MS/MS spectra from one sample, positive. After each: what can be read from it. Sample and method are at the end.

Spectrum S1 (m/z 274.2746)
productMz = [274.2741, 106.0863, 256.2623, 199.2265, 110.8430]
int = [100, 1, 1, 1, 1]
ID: Ion formula C16H36NO2+; adduct and structure open.

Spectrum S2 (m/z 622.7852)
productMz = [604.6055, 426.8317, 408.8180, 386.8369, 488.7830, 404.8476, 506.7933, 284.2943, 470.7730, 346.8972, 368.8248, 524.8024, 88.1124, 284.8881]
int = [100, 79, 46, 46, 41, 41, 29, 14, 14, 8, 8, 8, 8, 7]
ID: Likely inorganic or metal-containing ion.

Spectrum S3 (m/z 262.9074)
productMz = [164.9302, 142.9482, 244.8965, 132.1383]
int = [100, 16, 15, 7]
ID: Likely inorganic or metal-containing ion.

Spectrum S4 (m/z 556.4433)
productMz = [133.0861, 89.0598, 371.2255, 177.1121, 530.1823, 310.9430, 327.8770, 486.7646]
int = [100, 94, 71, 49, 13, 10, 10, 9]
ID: [M+NH4]+ of C28H58O9; probably Octaethylene glycol monododecyl ether, CCCCCCCCCCCCOCCOCCOCCOCCOCCOCCOCCOCCO or a near isomer.
Assigned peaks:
  m/z 89.0598 C4H9O2+
  m/z 133.0861 C6H13O3+
  m/z 177.1121 C8H17O4+
Candidates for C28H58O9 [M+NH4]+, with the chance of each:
  0.75 Octaethylene glycol monododecyl ether, CCCCCCCCCCCCOCCOCCOCCOCCOCCOCCOCCOCCO
  0.25 not listed

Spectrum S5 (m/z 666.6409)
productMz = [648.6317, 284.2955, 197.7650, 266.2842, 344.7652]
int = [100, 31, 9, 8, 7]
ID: C42H84NO4+; most likely C42H83NO4 as [M+H]+. No structure assigned.
Assigned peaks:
  m/z 266.2842 C18H36N+
  m/z 284.2955 C18H38NO+
  m/z 648.6317 C42H82NO3+

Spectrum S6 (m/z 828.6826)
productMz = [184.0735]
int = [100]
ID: C48H95NO7P+; most likely C48H94NO7P as [M+H]+. No structure assigned.
Assigned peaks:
  m/z 184.0735 C5H15NO4P+

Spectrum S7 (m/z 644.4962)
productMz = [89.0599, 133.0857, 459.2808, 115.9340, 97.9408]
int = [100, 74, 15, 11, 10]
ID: C32H70NO11+; most likely C32H66O11 as [M+NH4]+. No structure assigned.
Assigned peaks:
  m/z 89.0599 C4H9O2+
  m/z 133.0857 C6H13O3+
  m/z 459.2808 C20H43O11+
Candidates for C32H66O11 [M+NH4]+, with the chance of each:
  0.37 CCCCCCCCCCCCOCCOCCOCCOCCOCCOCCOCCOCCOCCOCCO
  0.06 CC(C)CC(C)CC(CC(C)C)OCCOCCOCCOCCOCCOCCOCCOCCOCCOCCO
  0.04 CCCCCCCCCCC(C)OCCOCCOCCOCCOCCOCCOCCOCCOCCOCCO (in silico)
  0.53 not listed

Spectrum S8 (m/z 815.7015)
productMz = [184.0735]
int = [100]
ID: C47H96N2O6P+; most likely C47H95N2O6P as [M+H]+. No structure assigned.
Assigned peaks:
  m/z 184.0735 C5H15NO4P+

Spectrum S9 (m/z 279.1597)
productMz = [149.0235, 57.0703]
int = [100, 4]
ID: C16H23O4+; most likely C16H22O4 as [M+H]+. No structure assigned.
Assigned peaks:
  m/z 57.0703 C4H9+
  m/z 149.0235 C8H5O3+
Candidates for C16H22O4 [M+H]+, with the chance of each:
  0.47 Dibutyl phthalate, CCCCOC(=O)c1ccccc1C(=O)OCCCC
  0.12 Octyl hydrogen phthalate, CCCCCCCCOC(=O)c1ccccc1C(=O)O
  0.06 Diisobutyl phthalate, CC(C)COC(=O)c1ccccc1C(=O)OCC(C)C
  0.06 Butyl isobutyl phthalate, CCCCOC(=O)c1ccccc1C(=O)OCC(C)C
  0.29 not listed

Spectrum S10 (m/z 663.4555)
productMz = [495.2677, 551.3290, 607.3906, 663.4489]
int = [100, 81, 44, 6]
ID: Likely Tris(2,4-di-tert-butylphenyl)phosphate, CC(C)(C)c1ccc(OP(=O)(Oc2ccc(C(C)(C)C)cc2C(C)(C)C)Oc2ccc(C(C)(C)C)cc2C(C)(C)C)c(C(C)(C)C)c1 (C42H63O4P, [M+H]+).
Assigned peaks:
  m/z 495.2677 C30H40O4P+
  m/z 551.3290 C34H48O4P+
  m/z 607.3906 C38H56O4P+
  m/z 663.4489 C42H64O4P+ (precursor)
Candidates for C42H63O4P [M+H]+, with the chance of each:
  0.80 Tris(2,4-di-tert-butylphenyl)phosphate, CC(C)(C)c1ccc(OP(=O)(Oc2ccc(C(C)(C)C)cc2C(C)(C)C)Oc2ccc(C(C)(C)C)cc2C(C)(C)C)c(C(C)(C)C)c1
  0.04 tris(3,5-ditert-butylphenyl) phosphate, CC(C)(C)c1cc(OP(=O)(Oc2cc(C(C)(C)C)cc(C(C)(C)C)c2)Oc2cc(C(C)(C)C)cc(C(C)(C)C)c2)cc(C(C)(C)C)c1
  0.16 not listed

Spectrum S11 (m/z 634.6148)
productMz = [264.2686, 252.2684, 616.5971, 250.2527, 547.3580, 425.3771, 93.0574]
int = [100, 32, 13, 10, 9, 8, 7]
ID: Tentatively the lipid Cer 41:2;O2 (C41H79NO3, [M+H]+).
Assigned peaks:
  m/z 250.2527 C17H32N+
  m/z 252.2684 C17H34N+
  m/z 264.2686 C18H34N+

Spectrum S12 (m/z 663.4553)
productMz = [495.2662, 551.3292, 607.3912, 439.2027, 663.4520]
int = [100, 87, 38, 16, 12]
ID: Likely Tris(2,4-di-tert-butylphenyl)phosphate, CC(C)(C)c1ccc(OP(=O)(Oc2ccc(C(C)(C)C)cc2C(C)(C)C)Oc2ccc(C(C)(C)C)cc2C(C)(C)C)c(C(C)(C)C)c1 (C42H63O4P, [M+H]+). Class: Organic phosphoric acids and derivatives.
Assigned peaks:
  m/z 439.2027 C26H32O4P+
  m/z 495.2662 C30H40O4P+
  m/z 551.3292 C34H48O4P+
  m/z 607.3912 C38H56O4P+
  m/z 663.4520 C42H64O4P+ (precursor)
Candidates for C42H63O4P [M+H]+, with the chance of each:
  0.80 Tris(2,4-di-tert-butylphenyl)phosphate, CC(C)(C)c1ccc(OP(=O)(Oc2ccc(C(C)(C)C)cc2C(C)(C)C)Oc2ccc(C(C)(C)C)cc2C(C)(C)C)c(C(C)(C)C)c1
  0.04 tris(3,5-ditert-butylphenyl) phosphate, CC(C)(C)c1cc(OP(=O)(Oc2cc(C(C)(C)C)cc(C(C)(C)C)c2)Oc2cc(C(C)(C)C)cc(C(C)(C)C)c2)cc(C(C)(C)C)c1
  0.16 not listed

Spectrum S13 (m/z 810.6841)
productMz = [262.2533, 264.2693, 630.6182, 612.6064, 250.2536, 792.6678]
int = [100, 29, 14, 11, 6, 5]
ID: Likely the lipid HexCer 42:2;O2 (C48H91NO8, [M+H]+).
Assigned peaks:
  m/z 250.2536 C17H32N+
  m/z 262.2533 C18H32N+
  m/z 264.2693 C18H34N+
  m/z 612.6064 C42H78NO+
  m/z 630.6182 C42H80NO2+

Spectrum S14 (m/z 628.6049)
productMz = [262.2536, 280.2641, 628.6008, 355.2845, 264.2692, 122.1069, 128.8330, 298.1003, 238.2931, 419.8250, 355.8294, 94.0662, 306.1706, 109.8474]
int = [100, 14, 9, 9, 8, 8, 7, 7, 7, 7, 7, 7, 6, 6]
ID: Tentatively the lipid Cer 42:3;O2 (C42H79NO3, [M+H-H2O]+). This scan alone may not settle the call.
Assigned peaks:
  m/z 262.2536 C18H32N+
  m/z 264.2692 C18H34N+
  m/z 280.2641 C18H34NO+
  m/z 628.6008 C42H78NO2+ (precursor)

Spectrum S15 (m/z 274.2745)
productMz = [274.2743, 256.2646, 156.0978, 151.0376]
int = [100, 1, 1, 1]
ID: Ion formula C16H36NO2+; adduct and structure open.

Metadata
Organism or sample type: Homo sapiens
Acquired on: Thermo Q Exactive Orbitrap
Preparation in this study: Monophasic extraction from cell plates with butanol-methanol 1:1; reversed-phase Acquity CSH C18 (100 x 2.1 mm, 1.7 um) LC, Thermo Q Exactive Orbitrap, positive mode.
Strain: 22Rv1
Material: prostate cancer cells
Extract: butanol-methanol 1:1
Genotype: wild type control
Run details: condition: 22rv1_CTL
Title: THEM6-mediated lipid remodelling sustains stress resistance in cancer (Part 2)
